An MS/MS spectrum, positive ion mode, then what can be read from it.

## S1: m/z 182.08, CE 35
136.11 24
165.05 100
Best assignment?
Ion formula C9H12NO3+; adduct and structure open. A better scan would help confirm this. Retention 12.0 min.

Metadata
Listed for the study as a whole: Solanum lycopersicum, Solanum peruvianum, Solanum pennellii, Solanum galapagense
Acquired on: LTQ-FT (Thermo Fisher Scientific)
Run details: tissue: fruit; organism: Solanum galapagense; cultivar: LA1408
Dataset: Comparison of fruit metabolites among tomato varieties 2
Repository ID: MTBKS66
